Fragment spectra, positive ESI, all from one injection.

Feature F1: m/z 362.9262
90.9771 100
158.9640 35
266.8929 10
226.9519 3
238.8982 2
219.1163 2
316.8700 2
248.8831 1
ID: Likely salt cluster ion: C5H5O10Na6+. Confidence 0.94. Eluted at 0.7 min.

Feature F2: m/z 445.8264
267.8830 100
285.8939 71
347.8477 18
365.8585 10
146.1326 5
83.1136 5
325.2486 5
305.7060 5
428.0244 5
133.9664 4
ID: Reads as inorganic or metal-containing ion. Confidence 0.80. Eluted at 0.8 min.

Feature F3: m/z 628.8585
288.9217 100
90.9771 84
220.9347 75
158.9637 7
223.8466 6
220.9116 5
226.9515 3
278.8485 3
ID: Reads as inorganic or metal-containing ion. Confidence 0.80. Eluted at 0.7 min.

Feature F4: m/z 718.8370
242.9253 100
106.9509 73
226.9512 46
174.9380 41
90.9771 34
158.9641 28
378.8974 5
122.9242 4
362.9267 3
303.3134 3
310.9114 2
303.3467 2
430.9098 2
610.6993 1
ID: Likely salt cluster ion: C10H10O20Na10K+. Confidence 0.83. Eluted at 0.7 min.

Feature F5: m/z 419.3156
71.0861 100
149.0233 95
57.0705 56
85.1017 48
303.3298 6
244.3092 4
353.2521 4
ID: By mass alone: 149.0233 C8H5O3+, 85.1017 C6H13+, 71.0861 C5H11+. Eluted at 1.0 min.

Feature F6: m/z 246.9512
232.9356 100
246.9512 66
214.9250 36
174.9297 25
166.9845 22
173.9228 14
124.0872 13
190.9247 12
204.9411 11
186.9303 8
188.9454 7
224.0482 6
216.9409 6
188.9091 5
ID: Reads as inorganic or metal-containing ion. Confidence 0.65. Eluted at 0.7 min.

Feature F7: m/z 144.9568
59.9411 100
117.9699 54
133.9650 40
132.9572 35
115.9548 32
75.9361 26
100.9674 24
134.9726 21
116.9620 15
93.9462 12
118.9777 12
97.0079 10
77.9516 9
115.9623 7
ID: Reads as inorganic or metal-containing ion. Confidence 0.80. Eluted at 0.6 min.

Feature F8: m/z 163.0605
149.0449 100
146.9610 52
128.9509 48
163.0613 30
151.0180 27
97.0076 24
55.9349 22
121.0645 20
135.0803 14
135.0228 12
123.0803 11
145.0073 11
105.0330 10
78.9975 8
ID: Reads as siloxane background ion. Confidence 0.95. Eluted at 0.9 min.

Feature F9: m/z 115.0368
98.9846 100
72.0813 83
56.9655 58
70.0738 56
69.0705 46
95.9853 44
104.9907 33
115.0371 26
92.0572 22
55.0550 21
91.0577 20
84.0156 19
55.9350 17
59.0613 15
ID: No annotation. Eluted at 0.7 min.

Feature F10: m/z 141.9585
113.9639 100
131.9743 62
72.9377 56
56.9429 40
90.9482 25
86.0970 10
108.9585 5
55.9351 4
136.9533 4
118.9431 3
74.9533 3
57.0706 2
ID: Reads as inorganic or metal-containing ion. Confidence 0.80. Eluted at 0.3 min.

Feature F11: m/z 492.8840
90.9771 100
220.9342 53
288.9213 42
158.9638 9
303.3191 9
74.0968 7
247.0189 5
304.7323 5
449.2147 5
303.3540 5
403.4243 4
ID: Reads as inorganic or metal-containing ion. Confidence 0.80. Eluted at 0.7 min.

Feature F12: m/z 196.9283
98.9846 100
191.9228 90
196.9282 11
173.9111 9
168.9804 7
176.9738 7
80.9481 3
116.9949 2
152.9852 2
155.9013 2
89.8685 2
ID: Reads as inorganic or metal-containing ion. Confidence 0.65. Eluted at 0.7 min.

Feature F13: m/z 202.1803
202.1801 100 C11H24NO2+ (precursor)
102.0917 71 C5H12NO+
62.0607 31 C2H8NO+
85.0649 6 C5H9O+
123.1163 5 C9H15+
146.9787 4
197.8144 4
130.8461 3
57.0812 3
ID: [M+H]+ of C11H23NO2; a weak lead is 4-Hydroxy-1-(2-hydroxyethyl)-2,2,6,6-tetramethylpiperidine, CC1(C)CC(O)CC(C)(C)N1CCO or something close to it. Likely class: Piperidines. Confidence 0.52. Eluted at 0.7 min.
Possible structures for C11H23NO2 [M+H]+ (probability): 4-Hydroxy-1-(2-hydroxyethyl)-2,2,6,6-tetramethylpiperidine, CC1(C)CC(O)CC(C)(C)N1CCO (0.39) | 1-(2-hydroxyethyl)-2,2,5,6-tetramethylpiperidin-4-ol, CC1C(O)CC(C)(C)N(CCO)C1C (0.04) | 1-(2-hydroxyethyl)-2,2,5,5-tetramethylpiperidin-4-ol, CC1(C)CN(CCO)C(C)(C)CC1O (0.04) | other (0.53)

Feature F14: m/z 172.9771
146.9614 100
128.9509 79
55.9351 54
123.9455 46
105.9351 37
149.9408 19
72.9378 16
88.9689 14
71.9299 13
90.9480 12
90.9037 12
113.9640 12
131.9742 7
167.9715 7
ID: Reads as inorganic or metal-containing ion. Confidence 0.80. Eluted at 1.0 min.

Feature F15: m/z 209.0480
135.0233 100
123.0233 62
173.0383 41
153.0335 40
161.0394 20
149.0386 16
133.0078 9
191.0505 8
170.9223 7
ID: Likely calcium adduct ion: CaC9H13O3+. Confidence 0.57. Eluted at 1.0 min.

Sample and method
Acquired on: Q Exactive HF
Preparation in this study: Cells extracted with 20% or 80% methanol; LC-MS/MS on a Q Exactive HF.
This injection: extract: 20% methanol; run type: medium control; medium: LB
Project: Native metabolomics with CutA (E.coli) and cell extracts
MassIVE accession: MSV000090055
